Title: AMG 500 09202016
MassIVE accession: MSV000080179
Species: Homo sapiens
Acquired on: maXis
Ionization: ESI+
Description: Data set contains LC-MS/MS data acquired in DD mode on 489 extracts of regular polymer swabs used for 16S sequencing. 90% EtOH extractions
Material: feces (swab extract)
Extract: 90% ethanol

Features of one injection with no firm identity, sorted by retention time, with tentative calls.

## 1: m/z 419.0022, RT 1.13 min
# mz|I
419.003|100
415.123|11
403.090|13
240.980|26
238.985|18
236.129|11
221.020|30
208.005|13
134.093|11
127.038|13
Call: Unknown.

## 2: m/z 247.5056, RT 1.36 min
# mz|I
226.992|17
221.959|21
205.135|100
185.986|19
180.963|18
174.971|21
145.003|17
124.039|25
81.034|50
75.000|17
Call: No confident match or formula.

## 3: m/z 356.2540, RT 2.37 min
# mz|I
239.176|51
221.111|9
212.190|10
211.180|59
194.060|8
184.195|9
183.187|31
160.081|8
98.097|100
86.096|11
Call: Best ion formula, uncertain: C18H34N3O4+.
Peak assignments: 86.096 C5H12N+; 98.097 C6H12N+; 211.180 C12H23N2O+ (C6H11NO3 lost); 239.176 C13H23N2O2+ (C5H11NO2 lost)

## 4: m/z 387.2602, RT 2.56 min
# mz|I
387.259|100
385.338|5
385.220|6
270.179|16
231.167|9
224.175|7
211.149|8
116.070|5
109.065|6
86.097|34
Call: By mass alone: 116.070 C5H10NO2+, 109.065 C7H9O+, 86.097 C5H12N+. Possible markers: 86.097 (leucine or isoleucine immonium).

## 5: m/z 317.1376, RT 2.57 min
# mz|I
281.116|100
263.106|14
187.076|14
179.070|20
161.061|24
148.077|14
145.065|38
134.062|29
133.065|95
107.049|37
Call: C18H21O5+; most likely C18H20O5 as [M+H]+. No structure assigned.
Peak assignments: 107.049 C7H7O+; 133.065 C9H9O+ (C9H12O4 lost); 145.065 C10H9O+ (C8H12O4 lost); 161.061 C10H9O2+ (C8H12O3 lost); 179.070 C10H11O3+ (C8H10O2 lost); 187.076 C12H11O2+ (C6H10O3 lost); 263.106 C18H15O2+ (3 H2O lost); 281.116 C18H17O3+ (2 H2O lost)

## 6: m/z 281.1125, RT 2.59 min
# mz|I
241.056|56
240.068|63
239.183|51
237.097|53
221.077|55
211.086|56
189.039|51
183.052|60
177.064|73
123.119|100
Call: No confident match or formula.

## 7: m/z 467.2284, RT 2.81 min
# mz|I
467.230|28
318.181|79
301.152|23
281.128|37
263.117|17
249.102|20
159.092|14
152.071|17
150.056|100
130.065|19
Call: Best ion formula, uncertain: C25H31N4O5+.
Peak assignments: 130.065 C9H8N+; 150.056 C8H8NO2+; 152.071 C8H10NO2+; 159.092 C10H11N2+; 249.102 C16H13N2O+; 263.117 C17H15N2O+; 281.128 C17H17N2O2+ (C8H14N2O3 lost); 318.181 C17H24N3O3+ (C8H7NO2 lost); 467.230 C25H31N4O5+ (precursor)

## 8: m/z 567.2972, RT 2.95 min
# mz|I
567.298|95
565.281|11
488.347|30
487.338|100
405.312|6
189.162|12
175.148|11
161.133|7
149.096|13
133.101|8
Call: Best ion formula, uncertain: C28H48NaO8S+.
Peak assignments: 133.101 C10H13+; 149.096 C10H13O+; 161.133 C12H17+; 175.148 C13H19+; 487.338 C28H48NaO5+ (SO3 lost); 567.298 C28H48NaO8S+ (precursor)
